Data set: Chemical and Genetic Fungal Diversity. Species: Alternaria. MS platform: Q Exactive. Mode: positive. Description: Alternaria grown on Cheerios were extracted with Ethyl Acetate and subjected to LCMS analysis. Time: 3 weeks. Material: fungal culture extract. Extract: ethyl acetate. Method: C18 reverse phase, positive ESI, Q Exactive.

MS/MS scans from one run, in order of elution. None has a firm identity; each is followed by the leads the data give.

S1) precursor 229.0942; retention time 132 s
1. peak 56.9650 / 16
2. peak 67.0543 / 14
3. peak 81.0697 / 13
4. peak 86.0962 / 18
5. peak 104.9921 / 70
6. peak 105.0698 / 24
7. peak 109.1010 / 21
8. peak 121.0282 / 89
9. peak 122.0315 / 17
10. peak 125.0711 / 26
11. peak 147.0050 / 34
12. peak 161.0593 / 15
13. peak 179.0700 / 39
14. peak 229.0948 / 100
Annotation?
Small ions: 125.0711 C6H9N2O+, 109.1010 C8H13+, 105.0698 C8H9+. Formula: undetermined. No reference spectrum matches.

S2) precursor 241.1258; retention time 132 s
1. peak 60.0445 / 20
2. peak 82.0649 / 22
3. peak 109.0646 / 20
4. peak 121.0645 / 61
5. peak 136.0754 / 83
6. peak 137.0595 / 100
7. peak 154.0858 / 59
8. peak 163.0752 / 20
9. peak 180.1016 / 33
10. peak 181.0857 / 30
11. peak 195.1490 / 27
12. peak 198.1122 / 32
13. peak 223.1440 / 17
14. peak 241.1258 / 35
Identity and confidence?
Composition C12H18NO4+; not identified further. What was isolated is the M+1 isotope of that ion. Confidence 0.92.

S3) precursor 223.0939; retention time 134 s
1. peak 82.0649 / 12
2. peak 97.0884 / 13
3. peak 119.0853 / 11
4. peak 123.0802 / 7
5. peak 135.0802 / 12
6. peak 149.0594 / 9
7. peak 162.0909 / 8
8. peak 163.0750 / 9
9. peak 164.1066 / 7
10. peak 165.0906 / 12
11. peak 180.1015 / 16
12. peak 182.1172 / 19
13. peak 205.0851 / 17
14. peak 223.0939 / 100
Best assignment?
Likely formula C10H16O4 ([M+Na]+, ion C10H16NaO4+).

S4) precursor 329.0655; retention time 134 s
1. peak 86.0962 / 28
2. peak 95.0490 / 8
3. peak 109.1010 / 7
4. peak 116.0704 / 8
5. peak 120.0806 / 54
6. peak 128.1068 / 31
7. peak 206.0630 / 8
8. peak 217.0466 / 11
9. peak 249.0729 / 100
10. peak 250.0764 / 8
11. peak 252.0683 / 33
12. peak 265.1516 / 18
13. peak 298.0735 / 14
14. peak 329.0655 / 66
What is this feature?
Small ions: 128.1068 C7H14NO+, 120.0806 C8H10N+, 86.0962 C5H12N+. Commonly read as 120.0806 (phenylalanine immonium), 86.0962 (leucine or isoleucine immonium), though other structures fit. Formula: undetermined. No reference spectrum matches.

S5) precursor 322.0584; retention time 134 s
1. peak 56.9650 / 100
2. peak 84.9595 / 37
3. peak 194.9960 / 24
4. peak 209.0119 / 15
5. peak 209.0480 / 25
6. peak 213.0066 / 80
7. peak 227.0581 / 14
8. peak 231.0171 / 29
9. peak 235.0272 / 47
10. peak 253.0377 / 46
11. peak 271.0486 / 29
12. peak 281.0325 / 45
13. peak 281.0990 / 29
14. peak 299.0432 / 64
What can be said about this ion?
Likely calcium adduct ion: CaC13H16NO6+. Confidence 0.72.

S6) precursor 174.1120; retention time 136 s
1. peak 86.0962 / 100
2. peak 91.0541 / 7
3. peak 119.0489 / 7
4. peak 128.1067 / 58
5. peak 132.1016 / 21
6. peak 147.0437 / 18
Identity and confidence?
Precursor loses C2H2O to 132.1016, CH2O2 to 128.1067. [M+H]+ of C8H15NO3; a weak lead is N-acetyl-l-leucine, CC(=O)NC(CC(C)C)C(=O)O or something close to it. Class: Carboxylic acids and derivatives. Confidence 0.63.
Ranked candidates for C8H15NO3 [M+H]+: N-acetyl-l-leucine, CC(=O)NC(CC(C)C)C(=O)O: 63% | N-Acetyl-allo-isoleucine, CCC(C)C(NC(C)=O)C(=O)O: 6% | N-acetyl-d-norleucine, CCCCC(NC(C)=O)C(=O)O: 6% | other: 25%

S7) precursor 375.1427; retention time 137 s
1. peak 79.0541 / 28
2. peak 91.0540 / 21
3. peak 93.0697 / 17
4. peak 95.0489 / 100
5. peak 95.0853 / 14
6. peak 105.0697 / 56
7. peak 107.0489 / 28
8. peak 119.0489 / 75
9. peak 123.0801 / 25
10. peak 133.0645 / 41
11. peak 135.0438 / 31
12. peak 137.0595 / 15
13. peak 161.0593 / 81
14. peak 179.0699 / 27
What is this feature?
Main product ions: 161.0593 C10H9O2+, 119.0489 C8H7O+, 95.0489 C6H7O+. Best ion formula, uncertain: C20H23O7+. Confidence 0.81.

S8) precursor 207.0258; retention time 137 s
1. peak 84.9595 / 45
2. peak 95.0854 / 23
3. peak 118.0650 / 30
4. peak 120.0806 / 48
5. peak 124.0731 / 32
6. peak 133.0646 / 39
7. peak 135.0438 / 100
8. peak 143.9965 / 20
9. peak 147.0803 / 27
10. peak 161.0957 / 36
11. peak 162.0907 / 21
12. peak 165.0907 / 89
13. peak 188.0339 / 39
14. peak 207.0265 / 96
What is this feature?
Formula: undetermined. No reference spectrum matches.
